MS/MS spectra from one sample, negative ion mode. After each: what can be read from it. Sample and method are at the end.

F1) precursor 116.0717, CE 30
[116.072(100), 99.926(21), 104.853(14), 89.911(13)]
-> Best ion formula, uncertain: C5H10NO2-. RT 4.4 min.

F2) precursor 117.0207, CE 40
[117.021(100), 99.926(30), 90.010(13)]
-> Likely inorganic or metal-containing ion. The spectrum may be mixed. RT 4.2 min.

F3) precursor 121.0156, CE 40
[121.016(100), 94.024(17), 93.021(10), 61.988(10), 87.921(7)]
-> Best ion formula, uncertain: C4HN4O-. This scan alone may not settle the call. The spectrum may be mixed. RT 4.3 min.

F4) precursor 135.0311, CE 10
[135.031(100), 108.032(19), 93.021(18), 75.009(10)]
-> Composition C5H3N4O-; not identified further. This scan alone may not settle the call. The spectrum may be mixed. RT 4.4 min.

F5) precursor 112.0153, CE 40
[68.002(100) [C2N2O-•], 112.015(76) [C3H2N3O2- precursor], 68.996(15), 110.036(15), 65.940(12)]
-> Best ion formula, uncertain: C3H2N3O2-. The spectrum may be mixed. RT 4.3 min.

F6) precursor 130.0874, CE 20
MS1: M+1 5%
[130.087(100) [C6H12NO2- precursor], 75.082(6) [C4H11O- loss of C2HNO], 61.989(6)]
-> Composition C6H12NO2-; not identified further. This scan alone may not settle the call. RT 4.3 min.

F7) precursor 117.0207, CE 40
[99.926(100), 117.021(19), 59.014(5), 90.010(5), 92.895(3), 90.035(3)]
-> Likely inorganic or metal-containing ion. The spectrum may be mixed. RT 4.4 min.

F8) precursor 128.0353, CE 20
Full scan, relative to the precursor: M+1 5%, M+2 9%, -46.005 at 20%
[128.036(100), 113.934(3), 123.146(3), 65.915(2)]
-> Best ion formula, uncertain: C5H6NO3-. RT 4.3 min.

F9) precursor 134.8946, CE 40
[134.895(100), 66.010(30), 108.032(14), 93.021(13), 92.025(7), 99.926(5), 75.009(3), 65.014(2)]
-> No formula scored well. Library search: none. The spectrum may be mixed. RT 4.3 min.

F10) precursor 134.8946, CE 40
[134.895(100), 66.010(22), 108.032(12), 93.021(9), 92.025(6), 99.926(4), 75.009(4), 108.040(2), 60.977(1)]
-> No formula scored well. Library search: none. RT 4.4 min.

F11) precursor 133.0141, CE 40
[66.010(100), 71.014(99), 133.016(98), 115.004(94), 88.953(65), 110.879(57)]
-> Composition C4H5O5-; not identified further. The spectrum may be mixed. RT 4.4 min.

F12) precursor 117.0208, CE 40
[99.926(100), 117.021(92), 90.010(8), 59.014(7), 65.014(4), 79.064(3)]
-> Likely inorganic or metal-containing ion. This scan alone may not settle the call. The spectrum may be mixed. RT 4.3 min.

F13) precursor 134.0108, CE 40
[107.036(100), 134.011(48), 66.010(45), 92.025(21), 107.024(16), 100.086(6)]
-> No formula scored well. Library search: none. The spectrum may be mixed. RT 4.3 min.

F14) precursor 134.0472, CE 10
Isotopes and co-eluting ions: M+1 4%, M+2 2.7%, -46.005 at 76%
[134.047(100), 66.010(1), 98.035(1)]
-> Composition C5H4N5-; not identified further. This scan alone may not settle the call. RT 4.3 min.

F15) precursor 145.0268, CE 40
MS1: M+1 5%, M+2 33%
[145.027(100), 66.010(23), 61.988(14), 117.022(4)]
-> Best ion formula, uncertain: C5HN6-. This scan alone may not settle the call. RT 4.2 min.

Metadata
Instrument: Thermo Orbitrap Exploris 120
Run details: run type: pooled QC; method: QC scan range m/z 70-160; material: Colon; chromatography: HILIC; Atlantis Premier BEH Z-HILIC Column (2.1 × 100 mm, 1.7 μm)
Title: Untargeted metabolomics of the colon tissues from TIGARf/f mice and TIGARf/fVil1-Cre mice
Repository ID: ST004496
